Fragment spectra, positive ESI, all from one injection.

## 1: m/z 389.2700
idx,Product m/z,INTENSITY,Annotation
1,93.069,9,C7H9+
2,119.084,9,
3,121.064,10,
4,131.086,10,C10H11+
5,133.101,13,C10H13+
6,143.085,16,C11H11+
7,157.101,9,C12H13+
8,183.120,10,
9,193.122,8,C12H17O2+
10,211.150,11,
11,223.149,11,
12,245.155,14,C16H21O2+
13,253.160,11,
14,271.172,22,
15,311.203,9,C21H27O2+ (loss of C3H10O2)
16,317.224,16,
17,335.240,40,
18,353.248,100,C24H33O2+ (loss of 2 H2O)
19,354.256,19,C24H34O2+•
20,371.258,38,C24H35O3+ (loss of H2O)
21,372.262,11,
22,389.270,37,C24H37O4+ (precursor)
ID: [M+H-H2O]+ of C24H38O5; best candidate, uncertain: 7-Ketodeoxycholic acid, CC(CCC(=O)O)C1CCC2C3C(=O)CC4CC(O)CCC4(C)C3CC(O)C12C. Estimated probability 0.65. Retention 3.7 min.
Ranked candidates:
7-Ketodeoxycholic acid, CC(CCC(=O)O)C1CCC2C3C(=O)CC4CC(O)CCC4(C)C3CC(O)C12C as [M+H-H2O]+ (0.65)
3,12-Diketocholanic acid, CC(CCC(=O)O)C1CCC2C3CCC4CC(=O)CCC4(C)C3CC(=O)C12C as [M+H]+ (0.08)
none of these (0.27)

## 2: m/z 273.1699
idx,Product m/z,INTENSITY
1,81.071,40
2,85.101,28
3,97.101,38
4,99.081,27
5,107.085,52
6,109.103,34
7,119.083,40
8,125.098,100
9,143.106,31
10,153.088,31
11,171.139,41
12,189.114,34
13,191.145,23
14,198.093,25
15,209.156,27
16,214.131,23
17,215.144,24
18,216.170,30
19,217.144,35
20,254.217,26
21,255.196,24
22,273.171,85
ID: Composition C14H25O5+; not identified further. This scan alone may not settle the call. Much of the strong signal is not assigned to this ion. Retention 3.5 min.

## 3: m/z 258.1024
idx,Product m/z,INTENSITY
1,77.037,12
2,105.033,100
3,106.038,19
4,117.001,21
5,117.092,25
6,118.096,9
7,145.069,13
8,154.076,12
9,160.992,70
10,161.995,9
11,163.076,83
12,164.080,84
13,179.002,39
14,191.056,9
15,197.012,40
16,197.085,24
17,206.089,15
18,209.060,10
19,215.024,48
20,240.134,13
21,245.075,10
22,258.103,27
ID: Likely calcium adduct ion: CaC10H20NO4+. Estimated probability 0.52. Retention 3.6 min.

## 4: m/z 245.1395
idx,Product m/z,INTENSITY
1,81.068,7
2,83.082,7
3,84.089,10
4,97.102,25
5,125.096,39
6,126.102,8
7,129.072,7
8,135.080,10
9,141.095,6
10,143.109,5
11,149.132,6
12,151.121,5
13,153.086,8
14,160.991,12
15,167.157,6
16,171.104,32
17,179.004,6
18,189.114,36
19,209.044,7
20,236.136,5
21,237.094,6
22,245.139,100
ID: Ion formula probably C12H21O5+. Retention 3.6 min.

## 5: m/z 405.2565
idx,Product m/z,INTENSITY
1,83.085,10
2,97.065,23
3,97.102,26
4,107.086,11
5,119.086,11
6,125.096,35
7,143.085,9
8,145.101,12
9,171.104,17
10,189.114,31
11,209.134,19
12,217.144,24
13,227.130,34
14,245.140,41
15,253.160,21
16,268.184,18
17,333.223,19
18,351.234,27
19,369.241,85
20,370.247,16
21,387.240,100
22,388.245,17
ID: Small ions: 143.085 C11H11+, 119.086 C9H11+, 107.086 C8H11+, 97.102 C7H13+, 83.085 C6H11+. No confident formula. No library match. Retention 3.5 min.

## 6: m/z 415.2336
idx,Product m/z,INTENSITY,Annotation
1,79.054,6,C6H7+
2,81.069,5,C6H9+
3,83.050,3,C5H7O+
4,83.086,11,C6H11+
5,86.097,3,
6,97.101,26,C7H13+
7,107.086,10,C8H11+
8,125.096,40,C8H13O+
9,135.081,4,C9H11O+
10,142.087,4,
11,143.108,6,C8H15O2+
12,149.058,2,
13,153.090,5,
14,171.103,29,
15,172.106,2,
16,189.114,48,
17,190.115,4,
18,227.130,37,C12H19O4+
19,228.134,2,
20,245.138,3,C12H21O5+
21,397.224,8,C21H33O7+ (loss of H2O)
22,415.235,100,C21H35O8+ (precursor)
ID: Composition C21H35O8+; not identified further. Estimated probability 0.96. Retention 3.6 min.

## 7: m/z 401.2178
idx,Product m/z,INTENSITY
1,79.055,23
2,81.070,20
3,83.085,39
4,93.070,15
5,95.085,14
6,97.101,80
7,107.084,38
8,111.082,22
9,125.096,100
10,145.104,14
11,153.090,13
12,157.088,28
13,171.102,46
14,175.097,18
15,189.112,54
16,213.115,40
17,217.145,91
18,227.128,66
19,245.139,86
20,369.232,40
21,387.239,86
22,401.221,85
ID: Small ions: 171.102 C9H15O3+, 97.101 C7H13+, 95.085 C7H11+, 93.070 C7H9+, 81.070 C6H9+, 79.055 C6H7+. No confident formula. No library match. Retention 3.5 min.

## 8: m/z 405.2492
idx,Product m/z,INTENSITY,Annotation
1,79.054,9,C6H7+
2,81.069,9,
3,83.085,20,C6H11+
4,97.101,40,C7H13+
5,98.105,5,
6,107.086,14,C8H11+
7,109.102,6,C8H13+
8,125.096,60,C8H13O+
9,126.102,5,
10,143.107,8,C8H15O2+
11,153.091,9,C9H13O2+
12,171.102,34,C9H15O3+
13,189.114,43,
14,217.144,93,C11H21O4+
15,218.149,11,
16,227.129,28,C12H19O4+
17,245.139,100,C12H21O5+
18,246.143,11,
19,369.229,33,C20H33O6+ (loss of 2 H2O)
20,370.232,5,
21,387.241,92,C20H35O7+ (loss of H2O)
22,388.243,15,
ID: Ion formula probably C20H37O8+. Retention 3.5 min.

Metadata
Organism or sample type: Homo sapiens
Instrument: maXis
Run details: extract: ethanol extraction; recent antibiotic use: Never; clinical group: rotavirus vaccine non-responder; material: stool
Data set: CMI - UVA Fecal Metabolomics 10.11.2018
Keywords: CMI, GNPS, Fecal, Metabolomics
Repository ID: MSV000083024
